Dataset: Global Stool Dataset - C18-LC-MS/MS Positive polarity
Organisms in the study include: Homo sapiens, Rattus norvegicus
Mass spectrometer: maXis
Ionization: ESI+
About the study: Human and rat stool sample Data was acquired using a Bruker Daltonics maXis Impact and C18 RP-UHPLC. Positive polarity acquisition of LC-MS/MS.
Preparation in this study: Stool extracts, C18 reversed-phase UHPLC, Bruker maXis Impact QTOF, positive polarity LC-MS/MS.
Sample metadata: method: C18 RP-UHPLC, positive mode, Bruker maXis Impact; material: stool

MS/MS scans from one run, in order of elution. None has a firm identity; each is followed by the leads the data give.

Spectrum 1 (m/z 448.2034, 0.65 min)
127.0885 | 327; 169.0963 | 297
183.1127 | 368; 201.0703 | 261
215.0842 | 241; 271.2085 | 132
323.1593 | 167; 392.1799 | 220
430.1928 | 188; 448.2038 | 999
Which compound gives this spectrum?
Mass differences fit H2O to 430.1928. Formula: undetermined. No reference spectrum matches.

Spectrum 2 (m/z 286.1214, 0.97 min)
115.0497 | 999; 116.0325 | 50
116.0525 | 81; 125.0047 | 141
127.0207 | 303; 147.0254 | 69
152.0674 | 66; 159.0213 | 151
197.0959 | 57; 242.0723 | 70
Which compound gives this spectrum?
By mass alone: 115.0497 C4H7N2O2+. Tentative formulas, best first: C12H20N3O3S+ (75% of fragment height). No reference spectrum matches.

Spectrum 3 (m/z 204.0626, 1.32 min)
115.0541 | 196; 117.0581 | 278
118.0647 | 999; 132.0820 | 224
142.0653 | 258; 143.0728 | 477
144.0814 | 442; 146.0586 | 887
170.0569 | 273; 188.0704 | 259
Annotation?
Tentative composition C9H11NNaO3+. This ion alone may not settle the call.

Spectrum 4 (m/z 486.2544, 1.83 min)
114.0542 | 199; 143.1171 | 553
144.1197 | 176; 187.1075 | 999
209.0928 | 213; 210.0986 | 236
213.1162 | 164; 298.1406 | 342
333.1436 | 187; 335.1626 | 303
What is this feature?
By mass alone: 114.0542 C5H8NO2+. Formula: undetermined. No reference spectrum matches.

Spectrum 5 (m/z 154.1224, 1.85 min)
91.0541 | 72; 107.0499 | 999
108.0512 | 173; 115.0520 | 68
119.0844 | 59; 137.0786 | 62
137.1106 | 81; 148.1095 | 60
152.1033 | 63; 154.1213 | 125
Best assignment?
Tentative composition C9H16NO+. Some main peaks are unassigned, so the spectrum may be mixed.

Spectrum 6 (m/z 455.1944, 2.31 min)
125.0040 | 664 <C4H3N3S+•>; 135.0910 | 362 <C8H11N2+>
138.0903 | 566 <C8H12NO+>; 145.0419 | 999 <C5H9N2OS+>
167.0621 | 235; 170.0647 | 250 <C4H12NO6+>
210.1045 | 252 <C10H16N3S+>; 239.0845 | 254
254.0953 | 523 <C11H16N3O2S+>; 284.1433 | 527
Best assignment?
Tentative composition C20H31N4O6S+.

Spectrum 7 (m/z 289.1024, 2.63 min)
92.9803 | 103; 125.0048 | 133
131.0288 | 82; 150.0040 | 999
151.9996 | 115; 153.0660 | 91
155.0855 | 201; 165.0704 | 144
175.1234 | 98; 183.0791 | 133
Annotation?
By mass alone: 165.0704 C13H9+, 155.0855 C12H11+. Formula: undetermined. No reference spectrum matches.

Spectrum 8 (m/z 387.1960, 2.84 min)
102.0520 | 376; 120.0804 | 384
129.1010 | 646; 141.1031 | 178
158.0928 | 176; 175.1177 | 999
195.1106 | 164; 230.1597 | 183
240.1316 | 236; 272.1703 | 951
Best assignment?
By mass alone: 120.0804 C8H10N+. Often a marker: 120.0804 (phenylalanine immonium); isomers are possible. Formula: undetermined. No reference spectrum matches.

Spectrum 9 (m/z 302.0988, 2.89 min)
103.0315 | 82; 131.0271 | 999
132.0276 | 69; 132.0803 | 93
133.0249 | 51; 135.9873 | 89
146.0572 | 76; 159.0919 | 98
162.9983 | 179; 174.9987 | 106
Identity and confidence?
By mass alone: 132.0803 C9H10N+. Tentative formulas, best first: C12H20N3O2S2+ (67% of fragment height). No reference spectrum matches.

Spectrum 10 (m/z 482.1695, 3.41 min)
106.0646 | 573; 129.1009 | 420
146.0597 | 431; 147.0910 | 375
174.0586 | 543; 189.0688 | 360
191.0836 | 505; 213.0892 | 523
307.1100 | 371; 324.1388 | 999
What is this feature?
By mass alone: 147.0910 C9H11N2+, 106.0646 C7H8N+. Formula: undetermined. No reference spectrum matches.

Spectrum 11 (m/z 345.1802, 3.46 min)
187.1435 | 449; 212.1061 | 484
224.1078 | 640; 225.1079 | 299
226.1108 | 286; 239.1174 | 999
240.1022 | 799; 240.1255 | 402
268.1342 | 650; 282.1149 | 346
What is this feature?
Tentative composition C19H25N2O4+.

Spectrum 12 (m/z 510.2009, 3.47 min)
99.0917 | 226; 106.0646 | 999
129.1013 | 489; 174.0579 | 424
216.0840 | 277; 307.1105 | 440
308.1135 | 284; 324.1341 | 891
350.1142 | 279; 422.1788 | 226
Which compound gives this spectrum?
By mass alone: 106.0646 C7H8N+, 99.0917 C5H11N2+. Formula: undetermined. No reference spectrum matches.

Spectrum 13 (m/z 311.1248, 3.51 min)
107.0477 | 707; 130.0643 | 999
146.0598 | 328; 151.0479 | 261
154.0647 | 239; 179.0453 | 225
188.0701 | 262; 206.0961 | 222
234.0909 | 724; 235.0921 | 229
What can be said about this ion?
By mass alone: 130.0643 C9H8N+. Often a marker: 130.0643 (indole methylene); isomers are possible. Formula: undetermined. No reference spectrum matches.

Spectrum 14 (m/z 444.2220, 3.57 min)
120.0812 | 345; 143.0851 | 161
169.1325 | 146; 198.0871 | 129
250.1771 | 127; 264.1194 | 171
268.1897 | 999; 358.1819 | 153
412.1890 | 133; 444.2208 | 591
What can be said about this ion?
Mass differences fit C6H8O6 to 268.1897. By mass alone: 143.0851 C11H11+, 120.0812 C8H10N+. Often a marker: 120.0812 (phenylalanine immonium); isomers are possible. Formula: undetermined. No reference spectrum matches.

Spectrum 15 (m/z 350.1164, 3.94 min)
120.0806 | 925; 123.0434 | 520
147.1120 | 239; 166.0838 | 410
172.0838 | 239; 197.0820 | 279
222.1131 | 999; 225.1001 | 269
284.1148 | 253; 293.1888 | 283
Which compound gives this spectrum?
By mass alone: 147.1120 C6H15N2O2+, 120.0806 C8H10N+. Often a marker: 120.0806 (phenylalanine immonium); isomers are possible. Formula: undetermined. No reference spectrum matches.

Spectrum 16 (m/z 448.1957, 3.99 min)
110.0716 | 64; 120.0791 | 61
129.1024 | 70; 136.0751 | 55 <C8H10NO+>
159.0280 | 42 <C6H7O5+>; 165.0702 | 108 <C13H9+>
183.0789 | 999 <C13H11O+>; 184.0839 | 185
211.1284 | 52; 428.1580 | 48
What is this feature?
Tentative composition C23H30NO8+.

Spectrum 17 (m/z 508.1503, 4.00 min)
128.0514 | 236; 129.1060 | 258
132.0427 | 248 <C6H4N4+•>; 147.0903 | 246 <C9H11N2+>
159.0753 | 453 <C6H11N2O3+>; 160.0424 | 619 <C6H10NO2S+>
174.0578 | 999 <C7H12NO2S+>; 304.1136 | 268
350.1158 | 696 <C16H20N3O4S+ (loss of C5H6N2O4)>; 351.1205 | 277
What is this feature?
C21H26N5O8S+; most likely C21H25N5O8S as [M+H]+. No structure assigned. A better scan would help confirm this.
Possible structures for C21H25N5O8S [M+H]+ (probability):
  12% CC1(C)SC(C(NC(=O)C(NC(=O)N2CCNC(=O)C2=O)c2ccccc2)C(=O)O)NC1C(=O)O (in silico)
  88% other

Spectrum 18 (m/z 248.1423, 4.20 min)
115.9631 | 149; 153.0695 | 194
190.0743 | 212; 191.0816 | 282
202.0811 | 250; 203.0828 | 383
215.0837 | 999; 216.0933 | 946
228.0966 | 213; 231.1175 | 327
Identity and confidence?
Tentative composition C18H18N+. Some main peaks are unassigned, so the spectrum may be mixed.

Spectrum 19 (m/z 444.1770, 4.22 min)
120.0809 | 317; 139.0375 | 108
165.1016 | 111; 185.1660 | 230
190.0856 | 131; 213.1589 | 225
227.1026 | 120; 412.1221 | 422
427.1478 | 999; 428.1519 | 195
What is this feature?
Mass differences fit NH3 to 427.1478. By mass alone: 120.0809 C8H10N+. Often a marker: 120.0809 (phenylalanine immonium); isomers are possible. Formula: undetermined. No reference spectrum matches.

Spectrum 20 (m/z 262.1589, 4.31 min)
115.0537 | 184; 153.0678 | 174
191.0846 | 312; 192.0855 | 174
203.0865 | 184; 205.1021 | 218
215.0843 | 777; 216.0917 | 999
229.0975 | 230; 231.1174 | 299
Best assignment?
The ion is C19H20N+.

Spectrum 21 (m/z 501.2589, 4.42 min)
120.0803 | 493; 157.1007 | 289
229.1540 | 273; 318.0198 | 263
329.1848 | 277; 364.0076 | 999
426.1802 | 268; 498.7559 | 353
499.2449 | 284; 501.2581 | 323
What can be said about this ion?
By mass alone: 157.1007 C12H13+, 120.0803 C8H10N+. Often a marker: 120.0803 (phenylalanine immonium); isomers are possible. Formula: undetermined. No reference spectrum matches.

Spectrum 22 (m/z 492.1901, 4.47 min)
128.0522 | 297 <C6H10NS+>; 132.0800 | 124 <C9H10N+>
143.0813 | 999 <C6H11N2O2+ (*N1CCN(CC)C(=O)C1=O)>; 147.0917 | 175 <C9H11N2+>
174.0575 | 803 <C7H12NO2S+ (*CC1NC(C(=O)O)C(C)(C)S1)>; 175.0856 | 111 <C10H11N2O+>
218.0925 | 229 <C11H12N3O2+>; 304.1109 | 187 <C15H18N3O2S+ (loss of C7H12N2O4)>
350.1168 | 848 <C16H20N3O4S+ (*C(=O)NC(C(=O)NCC1NC(C(=O)O)C(C)(C)S1)c1ccccc1)>; 351.1189 | 144
Annotation?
Likely CCN1CCN(C(=O)NC(C(=O)NCC2NC(C(=O)O)C(C)(C)S2)c2ccccc2)C(=O)C1=O (C22H29N5O6S, [M+H]+).
Possible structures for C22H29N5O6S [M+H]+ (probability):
  75% CCN1CCN(C(=O)NC(C(=O)NCC2NC(C(=O)O)C(C)(C)S2)c2ccccc2)C(=O)C1=O
  25% other

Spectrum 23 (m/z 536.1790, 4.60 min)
128.0518 | 360 <C6H10NS+>; 132.0811 | 158 <C9H10N+>
143.0810 | 999 <C6H11N2O2+>; 160.0423 | 207 <C6H10NO2S+>
174.0592 | 309; 201.0667 | 163 <C6H11N5OS+•>
304.1100 | 119 <C15H18N3O2S+>; 307.1146 | 140
349.1811 | 150 <C20H29O3S+ (loss of C3HN5O5)>; 350.1184 | 274
Which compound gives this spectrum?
Likely CCN1CCN(C(=O)NC(C(=O)NC(C(=O)O)C2NC(C(=O)O)C(C)(C)S2)c2ccccc2)C(=O)C1=O or a close isomer (C23H29N5O8S, [M+H]+).
Possible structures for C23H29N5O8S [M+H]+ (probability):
  70% CCN1CCN(C(=O)NC(C(=O)NC(C(=O)O)C2NC(C(=O)O)C(C)(C)S2)c2ccccc2)C(=O)C1=O
  30% other

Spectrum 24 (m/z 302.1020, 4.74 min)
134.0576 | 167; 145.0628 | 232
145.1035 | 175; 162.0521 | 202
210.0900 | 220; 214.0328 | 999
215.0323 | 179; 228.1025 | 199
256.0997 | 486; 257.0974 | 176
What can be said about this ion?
Tentative composition C16H16NO5+. Some main peaks are unassigned, so the spectrum may be mixed.

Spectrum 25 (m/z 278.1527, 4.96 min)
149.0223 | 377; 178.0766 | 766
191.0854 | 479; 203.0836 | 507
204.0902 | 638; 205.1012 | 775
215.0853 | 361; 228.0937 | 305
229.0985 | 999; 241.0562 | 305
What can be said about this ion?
Tentative composition C19H20NO+. A better scan would help confirm this. Some main peaks are unassigned, so the spectrum may be mixed.

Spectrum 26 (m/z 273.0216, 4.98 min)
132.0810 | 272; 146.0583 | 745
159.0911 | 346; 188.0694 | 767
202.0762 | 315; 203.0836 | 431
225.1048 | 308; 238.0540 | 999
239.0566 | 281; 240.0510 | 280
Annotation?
Formula: undetermined. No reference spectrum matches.

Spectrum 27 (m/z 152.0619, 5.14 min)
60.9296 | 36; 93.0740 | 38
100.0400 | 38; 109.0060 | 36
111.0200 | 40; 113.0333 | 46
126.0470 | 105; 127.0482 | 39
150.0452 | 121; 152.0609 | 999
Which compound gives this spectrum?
Formula: undetermined. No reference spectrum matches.

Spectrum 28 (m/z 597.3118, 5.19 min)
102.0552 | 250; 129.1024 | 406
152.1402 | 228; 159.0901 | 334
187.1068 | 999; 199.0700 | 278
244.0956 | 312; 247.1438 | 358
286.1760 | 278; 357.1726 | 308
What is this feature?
By mass alone: 129.1024 C6H13N2O+, 102.0552 C4H8NO2+. Formula: undetermined. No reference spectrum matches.

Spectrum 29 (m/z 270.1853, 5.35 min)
96.0077 | 64; 103.0565 | 64
152.0606 | 216 <C12H8+•>; 159.8505 | 63
165.0031 | 70; 165.0685 | 154
166.0768 | 81; 167.0844 | 999 <C13H11+ (loss of C5H13NO)>
185.1384 | 69; 270.1835 | 109 <C18H24NO+ precursor>
Best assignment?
Tentative composition C18H24NO+. Likely class: Benzene and substituted derivatives.

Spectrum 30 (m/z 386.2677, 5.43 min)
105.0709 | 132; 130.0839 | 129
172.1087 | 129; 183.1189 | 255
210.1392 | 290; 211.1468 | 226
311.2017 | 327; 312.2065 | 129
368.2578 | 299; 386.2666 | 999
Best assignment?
Tentative composition C22H37NNaO3+. This ion alone may not settle the call.
